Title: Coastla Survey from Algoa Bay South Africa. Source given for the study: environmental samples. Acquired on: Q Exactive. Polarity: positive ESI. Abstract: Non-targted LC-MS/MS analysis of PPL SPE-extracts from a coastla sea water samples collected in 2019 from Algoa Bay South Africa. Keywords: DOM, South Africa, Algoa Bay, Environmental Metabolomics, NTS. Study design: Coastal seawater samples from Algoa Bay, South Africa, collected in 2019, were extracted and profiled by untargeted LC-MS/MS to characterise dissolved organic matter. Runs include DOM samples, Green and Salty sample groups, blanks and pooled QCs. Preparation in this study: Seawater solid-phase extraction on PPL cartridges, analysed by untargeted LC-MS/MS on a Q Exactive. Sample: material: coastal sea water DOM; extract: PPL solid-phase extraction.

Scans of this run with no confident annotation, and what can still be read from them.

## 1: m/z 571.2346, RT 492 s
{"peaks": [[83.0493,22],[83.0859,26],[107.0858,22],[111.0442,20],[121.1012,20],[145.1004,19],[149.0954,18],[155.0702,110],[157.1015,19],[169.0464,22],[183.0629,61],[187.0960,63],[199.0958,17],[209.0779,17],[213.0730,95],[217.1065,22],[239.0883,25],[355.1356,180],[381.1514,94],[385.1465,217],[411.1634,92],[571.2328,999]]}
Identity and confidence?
Fragments with one fitting formula: 157.1015 C12H13+, 155.0702 C8H11O3+, 121.1012 C9H13+, 111.0442 C6H7O2+, 107.0858 C8H11+, 83.0859 C6H11+, 83.0493 C5H7O+. No confident formula. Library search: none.

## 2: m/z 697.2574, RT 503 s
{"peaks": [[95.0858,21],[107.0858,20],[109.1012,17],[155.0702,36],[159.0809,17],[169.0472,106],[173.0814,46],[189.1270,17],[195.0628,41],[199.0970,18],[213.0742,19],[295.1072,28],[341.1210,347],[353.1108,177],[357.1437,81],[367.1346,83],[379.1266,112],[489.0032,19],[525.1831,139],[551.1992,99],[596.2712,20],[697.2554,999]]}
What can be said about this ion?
Fragments with one fitting formula: 173.0814 C8H13O4+, 155.0702 C8H11O3+, 107.0858 C8H11+, 95.0858 C7H11+. No confident formula. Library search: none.

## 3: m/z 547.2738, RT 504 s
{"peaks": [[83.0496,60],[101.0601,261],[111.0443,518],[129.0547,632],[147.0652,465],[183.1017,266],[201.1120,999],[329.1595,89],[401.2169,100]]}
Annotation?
C26H43O12+; most likely C26H42O12 as [M+H]+. No structure assigned. Likely class: Carboxylic acids and derivatives.
Assigned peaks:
  m/z 83.0496 C5H7O+
  m/z 101.0601 C5H9O2+
  m/z 111.0443 C6H7O2+
  m/z 129.0547 C6H9O3+
  m/z 147.0652 C6H11O4+
  m/z 183.1017 C10H15O3+
  m/z 201.1120 C10H17O4+
  m/z 329.1595 C16H25O7+
  m/z 401.2169 C20H33O8+ (loss of C6H10O4)
Chance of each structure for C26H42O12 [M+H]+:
  O=C(O)CCCCC(=O)OCCCCOC(=O)CCCCC(=O)OCCCCOC(=O)CCCCC(=O)O (in silico) 0.16
  something else 0.84

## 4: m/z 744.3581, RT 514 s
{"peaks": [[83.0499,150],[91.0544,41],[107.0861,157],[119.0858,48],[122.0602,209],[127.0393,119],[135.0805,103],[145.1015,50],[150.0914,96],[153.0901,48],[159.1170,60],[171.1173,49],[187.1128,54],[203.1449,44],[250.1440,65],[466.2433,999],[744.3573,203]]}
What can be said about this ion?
Fragments with one fitting formula: 159.1170 C12H15+, 150.0914 C9H12NO+, 145.1015 C11H13+, 135.0805 C9H11O+, 127.0393 C6H7O3+, 122.0602 C7H8NO+, 107.0861 C8H11+. No confident formula. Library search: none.

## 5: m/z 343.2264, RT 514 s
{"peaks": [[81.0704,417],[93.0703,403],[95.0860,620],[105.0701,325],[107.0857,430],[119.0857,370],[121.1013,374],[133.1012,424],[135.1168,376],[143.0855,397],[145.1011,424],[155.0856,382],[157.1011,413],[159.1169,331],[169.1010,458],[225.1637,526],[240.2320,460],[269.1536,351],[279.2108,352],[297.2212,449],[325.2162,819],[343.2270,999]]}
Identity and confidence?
Likely Iloprost, CC#CCC(C)C(O)C=CC1C(O)CC2CC(=CCCCC(=O)O)CC21 (C22H32O4, [M+H-H2O]+).
Assigned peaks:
  m/z 81.0704 C6H9+ (*C(C)CC#CC)
  m/z 93.0703 C7H9+
  m/z 95.0860 C7H11+
  m/z 105.0701 C8H9+
  m/z 107.0857 C8H11+
  m/z 119.0857 C9H11+
  m/z 121.1013 C9H13+
  m/z 133.1012 C10H13+
  m/z 135.1168 C10H15+
  m/z 143.0855 C11H11+
  m/z 145.1011 C11H13+ (loss of C11H18O3)
  m/z 155.0856 C12H11+ (loss of C10H20O3)
  m/z 157.1011 C12H13+ (loss of C10H18O3)
  m/z 159.1169 C12H15+ (loss of C10H16O3)
  m/z 169.1010 C13H13+ (loss of C9H18O3)
  m/z 225.1637 C17H21+ (loss of C5H10O3)
  m/z 269.1536 C18H21O2+ (loss of C4H10O)
  m/z 279.2108 C21H27+ (loss of CH2O2 + H2O)
  m/z 297.2212 C21H29O+ (loss of CH2O2)
  m/z 325.2162 C22H29O2+ (loss of H2O)
  m/z 343.2270 C22H31O3+ precursor
Chance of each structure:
  Iloprost, CC#CCC(C)C(O)C=CC1C(O)CC2CC(=CCCCC(=O)O)CC21 as [M+H-H2O]+ 0.77
  CC12CCC3C(CC(O)C45CC4CCC35C)C1CCC21C=CC(=O)O1 as [M+H]+ 0.06
  something else 0.17

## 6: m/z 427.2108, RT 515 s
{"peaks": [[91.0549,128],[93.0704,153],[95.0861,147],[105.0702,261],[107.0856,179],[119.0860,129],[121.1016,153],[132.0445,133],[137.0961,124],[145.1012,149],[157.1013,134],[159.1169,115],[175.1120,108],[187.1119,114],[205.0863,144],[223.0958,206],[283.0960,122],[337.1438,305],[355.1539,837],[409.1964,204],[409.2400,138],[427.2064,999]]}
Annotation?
Fragments with one fitting formula: 159.1169 C12H15+, 157.1013 C12H13+, 145.1012 C11H13+, 137.0961 C9H13O+, 121.1016 C9H13+, 119.0860 C9H11+, 107.0856 C8H11+, 105.0702 C8H9+, 95.0861 C7H11+, 93.0704 C7H9+. Ranked ion formulas (unconfirmed): C17H35N2O8S+ (score 0.08, explains 81%). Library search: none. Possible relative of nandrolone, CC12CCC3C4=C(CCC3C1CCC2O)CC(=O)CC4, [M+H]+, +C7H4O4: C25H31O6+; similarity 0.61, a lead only.

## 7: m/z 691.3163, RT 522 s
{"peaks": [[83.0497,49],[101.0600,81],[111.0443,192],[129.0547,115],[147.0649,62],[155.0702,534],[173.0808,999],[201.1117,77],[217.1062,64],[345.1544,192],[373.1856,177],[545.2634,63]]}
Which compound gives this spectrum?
Tentative composition C32H51O16+.
Assigned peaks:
  m/z 83.0497 C5H7O+
  m/z 101.0600 C5H9O2+
  m/z 111.0443 C6H7O2+
  m/z 129.0547 C6H9O3+
  m/z 147.0649 C6H11O4+
  m/z 155.0702 C8H11O3+
  m/z 173.0808 C8H13O4+
  m/z 201.1117 C10H17O4+
  m/z 345.1544 C16H25O8+
  m/z 373.1856 C18H29O8+

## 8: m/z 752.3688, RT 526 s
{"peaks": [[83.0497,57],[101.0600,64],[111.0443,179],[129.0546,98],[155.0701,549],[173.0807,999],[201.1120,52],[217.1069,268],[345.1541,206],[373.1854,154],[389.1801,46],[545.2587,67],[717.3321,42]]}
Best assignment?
C34H58NO17+; most likely C34H54O17 as [M+NH4]+. No structure assigned. Likely class: Carboxylic acids and derivatives.
Assigned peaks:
  m/z 83.0497 C5H7O+
  m/z 101.0600 C5H9O2+
  m/z 111.0443 C6H7O2+
  m/z 129.0546 C6H9O3+
  m/z 155.0701 C8H11O3+
  m/z 173.0807 C8H13O4+
  m/z 201.1120 C10H17O4+
  m/z 217.1069 C10H17O5+
  m/z 345.1541 C16H25O8+
  m/z 373.1854 C18H29O8+
  m/z 389.1801 C18H29O9+
  m/z 545.2587 C26H41O12+
  m/z 717.3321 C34H53O16+ (loss of H2O + NH3)

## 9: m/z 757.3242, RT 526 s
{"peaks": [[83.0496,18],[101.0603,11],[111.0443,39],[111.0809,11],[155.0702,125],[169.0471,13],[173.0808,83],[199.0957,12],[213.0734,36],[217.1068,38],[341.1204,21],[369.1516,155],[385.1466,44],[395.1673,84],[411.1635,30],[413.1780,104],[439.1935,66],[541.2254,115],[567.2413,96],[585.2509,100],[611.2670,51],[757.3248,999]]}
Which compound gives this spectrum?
C34H54NaO17+; most likely C34H54O17 as [M+Na]+. No structure assigned. Another ion of the same compound would help confirm this.
Assigned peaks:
  m/z 83.0496 C5H7O+
  m/z 101.0603 C5H9O2+
  m/z 111.0443 C6H7O2+
  m/z 111.0809 C7H11O+
  m/z 155.0702 C8H11O3+
  m/z 169.0471 C6H10NaO4+
  m/z 173.0808 C8H13O4+
  m/z 213.0734 C8H14NaO5+
  m/z 217.1068 C10H17O5+
  m/z 341.1204 C14H22NaO8+
  m/z 369.1516 C16H26NaO8+
  m/z 385.1466 C16H26NaO9+
  m/z 395.1673 C18H28NaO8+
  m/z 411.1635 C18H28NaO9+
  m/z 413.1780 C18H30NaO9+
  m/z 439.1935 C20H32NaO9+
  m/z 541.2254 C24H38NaO12+
  m/z 567.2413 C26H40NaO12+ (loss of C8H14O5)
  m/z 611.2670 C28H44NaO13+ (loss of C6H10O4)
  m/z 757.3248 C34H54NaO17+ precursor

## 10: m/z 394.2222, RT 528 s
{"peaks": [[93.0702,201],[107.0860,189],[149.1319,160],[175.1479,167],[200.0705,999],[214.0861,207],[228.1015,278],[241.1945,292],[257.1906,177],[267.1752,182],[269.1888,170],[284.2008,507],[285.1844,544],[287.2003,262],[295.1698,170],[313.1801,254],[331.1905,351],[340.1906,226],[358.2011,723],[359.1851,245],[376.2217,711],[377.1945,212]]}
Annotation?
C21H32NO6+; most likely C21H31NO6 as [M+H]+. No structure assigned.
Assigned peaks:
  m/z 93.0702 C7H9+
  m/z 107.0860 C8H11+
  m/z 149.1319 C11H17+
  m/z 175.1479 C13H19+
  m/z 200.0705 C12H10NO2+ (loss of C9H22O4)
  m/z 214.0861 C13H12NO2+ (loss of C8H20O4)
  m/z 241.1945 C18H25+ (loss of C3H7NO6)
  m/z 257.1906 C18H25O+ (loss of C3H7NO5)
  m/z 267.1752 C19H23O+ (loss of C2H9NO5)
  m/z 284.2008 C19H26NO+ (loss of C2H6O5)
  m/z 285.1844 C19H25O2+ (loss of C2H7NO4)
  m/z 287.2003 C19H27O2+ (loss of C2H5NO4)
  m/z 295.1698 C20H23O2+ (loss of CH9NO4)
  m/z 313.1801 C20H25O3+ (loss of CH7NO3)
  m/z 331.1905 C20H27O4+ (loss of CH5NO2)
  m/z 340.1906 C21H26NO3+ (loss of 3 H2O)
  m/z 358.2011 C21H28NO4+ (loss of 2 H2O)
  m/z 359.1851 C21H27O5+ (loss of H2O + NH3)

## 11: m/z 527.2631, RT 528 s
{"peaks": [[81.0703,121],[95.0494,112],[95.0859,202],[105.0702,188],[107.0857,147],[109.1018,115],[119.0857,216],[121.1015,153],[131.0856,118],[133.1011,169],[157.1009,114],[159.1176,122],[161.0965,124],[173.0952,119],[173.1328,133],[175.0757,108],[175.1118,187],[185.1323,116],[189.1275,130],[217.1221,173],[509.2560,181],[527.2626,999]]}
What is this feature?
C30H39O8+; most likely C30H38O8 as [M+H]+. No structure assigned.
Assigned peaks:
  m/z 81.0703 C6H9+
  m/z 95.0494 C6H7O+
  m/z 95.0859 C7H11+
  m/z 105.0702 C8H9+
  m/z 107.0857 C8H11+
  m/z 109.1018 C8H13+
  m/z 119.0857 C9H11+
  m/z 121.1015 C9H13+
  m/z 131.0856 C10H11+
  m/z 133.1011 C10H13+
  m/z 157.1009 C12H13+
  m/z 159.1176 C12H15+
  m/z 161.0965 C11H13O+
  m/z 173.1328 C13H17+
  m/z 175.0757 C11H11O2+
  m/z 175.1118 C12H15O+
  m/z 185.1323 C14H17+
  m/z 189.1275 C13H17O+
  m/z 217.1221 C14H17O2+
  m/z 527.2626 C30H39O8+ precursor

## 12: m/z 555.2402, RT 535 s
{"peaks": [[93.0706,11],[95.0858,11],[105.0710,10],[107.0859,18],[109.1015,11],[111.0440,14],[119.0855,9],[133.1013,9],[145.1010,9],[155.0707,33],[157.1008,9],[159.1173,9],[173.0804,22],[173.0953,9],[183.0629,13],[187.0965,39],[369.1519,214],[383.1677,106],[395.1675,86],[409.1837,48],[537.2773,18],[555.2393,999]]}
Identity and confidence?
C25H40NaO12+; most likely C25H40O12 as [M+Na]+. No structure assigned. Another ion of the same compound would help confirm this.
Assigned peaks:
  m/z 93.0706 C7H9+
  m/z 95.0858 C7H11+
  m/z 105.0710 C8H9+
  m/z 107.0859 C8H11+
  m/z 109.1015 C8H13+
  m/z 111.0440 C6H7O2+
  m/z 119.0855 C9H11+
  m/z 133.1013 C10H13+
  m/z 145.1010 C11H13+
  m/z 155.0707 C8H11O3+
  m/z 157.1008 C12H13+
  m/z 159.1173 C12H15+
  m/z 173.0804 C8H13O4+
  m/z 183.0629 C7H12NaO4+
  m/z 187.0965 C9H15O4+
  m/z 369.1519 C16H26NaO8+ (loss of C9H14O4)
  m/z 383.1677 C17H28NaO8+ (loss of C8H12O4)
  m/z 395.1675 C18H28NaO8+ (loss of C7H12O4)
  m/z 409.1837 C19H30NaO8+ (loss of C6H10O4)
  m/z 555.2393 C25H40NaO12+ precursor

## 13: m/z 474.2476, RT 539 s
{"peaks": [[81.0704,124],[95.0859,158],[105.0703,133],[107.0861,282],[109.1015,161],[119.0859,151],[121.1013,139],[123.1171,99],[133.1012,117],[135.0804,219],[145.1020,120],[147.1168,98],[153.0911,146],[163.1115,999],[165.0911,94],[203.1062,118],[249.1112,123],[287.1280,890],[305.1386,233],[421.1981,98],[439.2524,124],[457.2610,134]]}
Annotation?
Fragments with one fitting formula: 147.1168 C11H15+, 135.0804 C9H11O+, 133.1012 C10H13+, 123.1171 C9H15+, 121.1013 C9H13+, 119.0859 C9H11+, 109.1015 C8H13+, 107.0861 C8H11+, 105.0703 C8H9+, 95.0859 C7H11+, 81.0704 C6H9+. No confident formula. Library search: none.

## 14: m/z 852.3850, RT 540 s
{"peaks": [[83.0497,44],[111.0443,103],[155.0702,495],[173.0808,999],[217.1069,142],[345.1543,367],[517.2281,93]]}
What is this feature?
Fragments with one fitting formula: 155.0702 C8H11O3+, 111.0443 C6H7O2+. No confident formula. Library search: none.

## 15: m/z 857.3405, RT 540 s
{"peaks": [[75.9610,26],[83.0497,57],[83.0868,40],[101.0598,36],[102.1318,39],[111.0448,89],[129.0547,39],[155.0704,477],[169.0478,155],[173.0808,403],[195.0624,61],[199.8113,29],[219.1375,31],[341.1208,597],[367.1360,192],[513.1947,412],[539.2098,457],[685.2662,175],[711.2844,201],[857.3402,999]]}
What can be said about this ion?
Neutral losses: C6H10O4 to 711.2844. Fragments with one fitting formula: 155.0704 C8H11O3+, 129.0547 C6H9O3+, 101.0598 C5H9O2+, 83.0497 C5H7O+. No confident formula. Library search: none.

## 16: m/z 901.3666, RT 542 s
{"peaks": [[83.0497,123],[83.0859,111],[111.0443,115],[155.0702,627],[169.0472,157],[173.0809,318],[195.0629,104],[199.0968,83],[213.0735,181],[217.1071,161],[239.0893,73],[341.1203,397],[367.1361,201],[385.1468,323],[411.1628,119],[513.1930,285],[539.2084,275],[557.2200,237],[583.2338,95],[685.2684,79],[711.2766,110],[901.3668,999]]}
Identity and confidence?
Fragments with one fitting formula: 173.0809 C8H13O4+, 155.0702 C8H11O3+, 111.0443 C6H7O2+, 83.0859 C6H11+, 83.0497 C5H7O+. No confident formula. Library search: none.

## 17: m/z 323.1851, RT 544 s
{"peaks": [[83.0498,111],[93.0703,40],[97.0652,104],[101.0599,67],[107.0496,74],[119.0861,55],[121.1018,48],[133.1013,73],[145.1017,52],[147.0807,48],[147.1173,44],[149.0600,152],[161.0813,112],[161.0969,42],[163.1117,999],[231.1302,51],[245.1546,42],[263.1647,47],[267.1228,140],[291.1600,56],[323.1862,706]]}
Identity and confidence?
C18H27O5+; most likely C18H26O5 as [M+H]+. No structure assigned.
Assigned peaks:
  m/z 83.0498 C5H7O+
  m/z 93.0703 C7H9+
  m/z 97.0652 C6H9O+
  m/z 101.0599 C5H9O2+
  m/z 107.0496 C7H7O+
  m/z 119.0861 C9H11+
  m/z 121.1018 C9H13+
  m/z 133.1013 C10H13+ (loss of C8H14O5)
  m/z 145.1017 C11H13+ (loss of C7H14O5)
  m/z 147.0807 C10H11O+ (loss of C8H16O4)
  m/z 147.1173 C11H15+ (loss of C7H12O5)
  m/z 149.0600 C9H9O2+ (loss of C9H18O3)
  m/z 161.0813 C7H13O4+ (loss of C11H14O)
  m/z 161.0969 C11H13O+ (loss of C7H14O4)
  m/z 163.1117 C11H15O+ (loss of C7H12O4)
  m/z 245.1546 C16H21O2+ (loss of C2H6O3)
  m/z 263.1647 C16H23O3+ (loss of C2H4O2)
  m/z 267.1228 C14H19O5+ (loss of C4H8)
  m/z 291.1600 C17H23O4+ (loss of CH4O)
  m/z 323.1862 C18H27O5+ precursor

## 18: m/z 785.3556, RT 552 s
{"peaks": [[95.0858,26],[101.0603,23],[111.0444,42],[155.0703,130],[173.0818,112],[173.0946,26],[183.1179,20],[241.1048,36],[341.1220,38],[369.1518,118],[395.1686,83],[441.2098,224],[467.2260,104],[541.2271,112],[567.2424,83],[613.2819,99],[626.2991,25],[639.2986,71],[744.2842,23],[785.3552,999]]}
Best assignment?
C36H58NaO17+; most likely C36H58O17 as [M+Na]+. No structure assigned. Another ion of the same compound would help confirm this.
Assigned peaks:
  m/z 95.0858 C7H11+
  m/z 101.0603 C5H9O2+
  m/z 111.0444 C6H7O2+
  m/z 155.0703 C8H11O3+
  m/z 173.0818 C8H13O4+
  m/z 173.0946 C10H14NaO+
  m/z 183.1179 C14H15+
  m/z 241.1048 C10H18NaO5+
  m/z 341.1220 C14H22NaO8+
  m/z 369.1518 C16H26NaO8+
  m/z 395.1686 C18H28NaO8+
  m/z 441.2098 C20H34NaO9+
  m/z 467.2260 C22H36NaO9+
  m/z 541.2271 C24H38NaO12+
  m/z 567.2424 C26H40NaO12+
  m/z 639.2986 C30H48NaO13+ (loss of C6H10O4)
  m/z 785.3552 C36H58NaO17+ precursor

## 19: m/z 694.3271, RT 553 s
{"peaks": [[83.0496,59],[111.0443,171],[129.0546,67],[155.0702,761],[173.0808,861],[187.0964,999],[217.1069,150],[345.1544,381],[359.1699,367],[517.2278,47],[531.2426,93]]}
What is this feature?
Ranked ion formulas (unconfirmed): C31H52NO16+ (score 0.85, explains 92%). The first would be C31H48O16 as [M+NH4]+. Under C31H52NO16+: assigned ions: 517.2278 C24H37O12+, 359.1699 C17H27O8+, 345.1544 C16H25O8+, 217.1069 C10H17O5+, 187.0964 C9H15O4+, 173.0808 C8H13O4+, 155.0702 C8H11O3+, 129.0546 C6H9O3+, 111.0443 C6H7O2+, 83.0496 C5H7O+. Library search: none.

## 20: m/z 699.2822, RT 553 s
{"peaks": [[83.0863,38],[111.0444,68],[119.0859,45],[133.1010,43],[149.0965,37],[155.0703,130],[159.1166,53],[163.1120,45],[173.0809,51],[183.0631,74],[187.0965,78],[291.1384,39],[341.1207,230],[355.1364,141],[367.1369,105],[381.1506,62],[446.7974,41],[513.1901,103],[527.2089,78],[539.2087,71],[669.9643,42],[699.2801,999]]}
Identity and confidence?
Fragments with one fitting formula: 173.0809 C8H13O4+, 163.1120 C11H15O+, 155.0703 C8H11O3+, 149.0965 C10H13O+, 133.1010 C10H13+, 119.0859 C9H11+, 111.0444 C6H7O2+. No confident formula. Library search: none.

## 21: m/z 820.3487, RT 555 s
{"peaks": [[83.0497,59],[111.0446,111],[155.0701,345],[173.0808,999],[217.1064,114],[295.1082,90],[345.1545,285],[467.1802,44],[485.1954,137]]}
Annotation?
Fragments with one fitting formula: 155.0701 C8H11O3+, 111.0446 C6H7O2+, 83.0497 C5H7O+. No confident formula. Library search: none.

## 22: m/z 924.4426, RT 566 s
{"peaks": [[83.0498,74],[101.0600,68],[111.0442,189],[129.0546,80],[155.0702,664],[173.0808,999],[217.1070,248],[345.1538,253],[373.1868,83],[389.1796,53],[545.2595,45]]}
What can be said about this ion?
Fragments with one fitting formula: 155.0702 C8H11O3+, 129.0546 C6H9O3+, 111.0442 C6H7O2+, 101.0600 C5H9O2+. No confident formula. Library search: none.
